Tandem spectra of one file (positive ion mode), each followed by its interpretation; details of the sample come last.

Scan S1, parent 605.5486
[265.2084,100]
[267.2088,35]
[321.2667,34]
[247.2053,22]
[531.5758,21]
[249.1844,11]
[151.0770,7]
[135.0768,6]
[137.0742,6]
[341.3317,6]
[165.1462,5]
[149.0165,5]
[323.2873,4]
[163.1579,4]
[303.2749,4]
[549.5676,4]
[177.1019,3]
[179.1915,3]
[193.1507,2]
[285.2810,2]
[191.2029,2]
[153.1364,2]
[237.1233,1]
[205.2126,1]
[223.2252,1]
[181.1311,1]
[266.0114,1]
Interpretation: Tentative composition C39H73O4+. This scan alone may not settle the call. RT = 53.5 min

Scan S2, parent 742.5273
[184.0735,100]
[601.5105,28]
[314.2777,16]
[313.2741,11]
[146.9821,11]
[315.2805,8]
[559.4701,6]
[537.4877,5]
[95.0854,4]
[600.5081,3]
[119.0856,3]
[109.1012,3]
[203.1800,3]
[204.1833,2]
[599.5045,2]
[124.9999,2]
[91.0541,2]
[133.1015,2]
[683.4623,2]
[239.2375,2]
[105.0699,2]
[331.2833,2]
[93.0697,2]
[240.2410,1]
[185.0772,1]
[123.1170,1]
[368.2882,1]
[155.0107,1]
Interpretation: Tentative composition C41H75NO8P+. The selected precursor is its M+2 isotope peak. Estimated probability 0.70. RT = 53.6 min

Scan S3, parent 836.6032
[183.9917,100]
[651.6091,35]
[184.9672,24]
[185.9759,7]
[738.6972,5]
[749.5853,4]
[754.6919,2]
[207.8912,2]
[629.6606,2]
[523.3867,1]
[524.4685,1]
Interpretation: Tentative composition C48H85NO8P+. The selected precursor is its M+2 isotope peak. Estimated probability 0.60. RT = 53.7 min

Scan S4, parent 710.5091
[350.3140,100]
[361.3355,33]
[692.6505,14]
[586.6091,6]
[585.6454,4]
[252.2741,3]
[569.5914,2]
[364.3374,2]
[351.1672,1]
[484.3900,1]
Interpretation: Ion formula C40H73NO7P+; adduct and structure open. This scan alone may not settle the call. Much of the strong signal is not assigned to this ion. RT = 53.8 min

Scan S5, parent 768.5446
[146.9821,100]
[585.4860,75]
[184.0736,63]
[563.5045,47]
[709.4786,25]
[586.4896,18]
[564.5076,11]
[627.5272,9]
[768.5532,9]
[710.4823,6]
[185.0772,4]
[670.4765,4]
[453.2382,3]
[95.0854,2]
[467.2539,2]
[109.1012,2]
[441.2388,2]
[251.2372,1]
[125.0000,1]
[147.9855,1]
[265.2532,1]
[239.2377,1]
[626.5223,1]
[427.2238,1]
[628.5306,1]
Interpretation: Tentative composition C41H80NNaO8P+. Likely class: Glycerophospholipids. Estimated probability 0.74. RT = 53.8 min.
Peaks:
- 768.5532 C41H80NNaO8P+ (precursor)
- 709.4786 C38H71NaO8P+ (loss of C3H9N)
- 563.5045 C36H67O4+
- 146.9821 C2H5NaO4P+

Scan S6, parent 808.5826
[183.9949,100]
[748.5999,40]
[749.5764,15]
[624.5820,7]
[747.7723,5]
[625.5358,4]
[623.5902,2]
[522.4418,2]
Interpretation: Likely formula C46H82NO8P ([M+H]+, ion C46H83NO8P+). This scan alone may not settle the call. Estimated probability 0.78. RT = 53.9 min

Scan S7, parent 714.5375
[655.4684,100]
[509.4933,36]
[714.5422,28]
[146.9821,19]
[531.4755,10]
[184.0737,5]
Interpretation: Likely the lipid PC O-30:0 (C38H78NO7P, [M+Na]+). Estimated probability 0.89. RT = 54.1 min.
Peaks:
- 714.5422 C38H78NNaO7P+ (precursor)
- 655.4684 C35H69NaO7P+ (loss of C3H9N)
- 509.4933 C33H65O3+
- 146.9821 C2H5NaO4P+

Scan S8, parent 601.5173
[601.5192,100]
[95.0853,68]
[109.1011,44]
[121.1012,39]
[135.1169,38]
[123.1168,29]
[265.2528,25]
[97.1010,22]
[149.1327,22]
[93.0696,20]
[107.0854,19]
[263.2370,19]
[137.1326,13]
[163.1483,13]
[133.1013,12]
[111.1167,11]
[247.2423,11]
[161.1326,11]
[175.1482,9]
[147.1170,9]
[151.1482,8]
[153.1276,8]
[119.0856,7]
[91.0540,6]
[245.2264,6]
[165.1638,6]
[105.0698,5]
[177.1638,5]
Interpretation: Likely formula C39H70O5 ([M+H-H2O]+, ion C39H69O4+). Estimated probability 0.84. RT = 54.4 min.
Peaks:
- 601.5192 C39H69O4+ (precursor)
- 265.2528 C18H33O+
- 263.2370 C18H31O+
- 247.2423 C18H31+
- 245.2264 C18H29+
- 177.1638 C13H21+
- 175.1482 C13H19+
- 165.1638 C12H21+
- 163.1483 C12H19+
- 161.1326 C12H17+
- 153.1276 C10H17O+
- 151.1482 C11H19+
- 149.1327 C11H17+
- 147.1170 C11H15+
- 137.1326 C10H17+
- 135.1169 C10H15+
- 133.1013 C10H13+
- 123.1168 C9H15+
- 121.1012 C9H13+
- 119.0856 C9H11+
- 111.1167 C8H15+
- 109.1011 C8H13+
- 107.0854 C8H11+
- 105.0698 C8H9+
- 97.1010 C7H13+
- 95.0853 C7H11+
- 93.0696 C7H9+
- 91.0540 C7H7+

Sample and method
Organism: Homo sapiens
Acquired on: LTQ Orbitrap Velos
Sample metadata: method: lipidomics, positive mode; treatment: mock infection; material: Calu-3 2B4 cells; time: 0 hours
Study: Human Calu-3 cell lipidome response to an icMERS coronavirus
